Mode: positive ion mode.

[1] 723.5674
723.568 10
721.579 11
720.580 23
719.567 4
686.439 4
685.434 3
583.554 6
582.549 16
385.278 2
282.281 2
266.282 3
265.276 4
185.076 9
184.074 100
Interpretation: Tentative composition C38H80N2O8P+. Class: Glycerophospholipids. Elutes at 12.4 min.
Peak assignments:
184.074 = C5H15NO4P+
723.568 = C38H80N2O8P+ (precursor)

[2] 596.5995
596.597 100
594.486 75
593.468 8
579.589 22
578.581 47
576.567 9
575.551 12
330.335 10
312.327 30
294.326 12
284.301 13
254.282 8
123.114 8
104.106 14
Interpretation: Tentative composition C38H78NO3+. Elutes at 12.4 min.

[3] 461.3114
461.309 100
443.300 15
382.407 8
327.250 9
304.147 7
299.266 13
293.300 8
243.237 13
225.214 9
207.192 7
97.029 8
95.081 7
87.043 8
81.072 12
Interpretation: Tentative composition C24H45O8+. This scan alone may not settle the call. Elutes at 13.6 min.

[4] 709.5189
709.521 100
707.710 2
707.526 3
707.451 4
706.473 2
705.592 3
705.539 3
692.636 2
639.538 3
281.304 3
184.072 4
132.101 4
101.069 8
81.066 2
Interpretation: No annotation. Elutes at 13.7 min.

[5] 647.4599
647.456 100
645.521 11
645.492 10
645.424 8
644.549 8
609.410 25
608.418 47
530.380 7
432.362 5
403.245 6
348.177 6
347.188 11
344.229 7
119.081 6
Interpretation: By mass alone: 119.081 C4H11N2O2+. Elutes at 13.8 min.

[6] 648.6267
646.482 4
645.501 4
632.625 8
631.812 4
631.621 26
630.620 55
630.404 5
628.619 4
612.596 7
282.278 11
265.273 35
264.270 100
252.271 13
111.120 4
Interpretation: Tentative composition C42H80NO3+. What was isolated is the M+2 isotope of that ion. Elutes at 14.3 min.

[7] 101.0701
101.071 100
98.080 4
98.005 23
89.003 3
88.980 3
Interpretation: Tentative composition C4H9N2O+. Elutes at 14.7 min.

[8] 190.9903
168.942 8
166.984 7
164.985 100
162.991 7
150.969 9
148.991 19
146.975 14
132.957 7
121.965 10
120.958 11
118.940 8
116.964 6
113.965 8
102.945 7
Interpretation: Reads as inorganic or metal-containing ion. Elutes at 15.0 min.

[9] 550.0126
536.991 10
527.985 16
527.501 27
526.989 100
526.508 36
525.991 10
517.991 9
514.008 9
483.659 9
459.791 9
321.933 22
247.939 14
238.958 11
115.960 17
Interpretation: Reads as inorganic or metal-containing ion. Elutes at 15.0 min.

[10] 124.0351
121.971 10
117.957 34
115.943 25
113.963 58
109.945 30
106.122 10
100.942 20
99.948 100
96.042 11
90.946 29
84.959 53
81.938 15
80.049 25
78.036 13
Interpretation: No confident match or formula. Elutes at 15.0 min.

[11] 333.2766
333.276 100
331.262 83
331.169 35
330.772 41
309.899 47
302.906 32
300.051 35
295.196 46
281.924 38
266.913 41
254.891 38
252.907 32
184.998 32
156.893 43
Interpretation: Tentative composition C20H38NaO2+. This ion alone may not settle the call. Some main peaks are unassigned, so the spectrum may be mixed. Elutes at 15.0 min.

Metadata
Source: Mus musculus
Instrument: maXis
Sample: material: feces; method: reverse phase C18, ESI positive, maXis Impact HD; genotype: Iga knockout; time: 11 months; antibiotics: none; health: obese no IgA; extract: ethanol-water (9:1); strain: C57Bl/6; treatment: high-fat diet
Dataset: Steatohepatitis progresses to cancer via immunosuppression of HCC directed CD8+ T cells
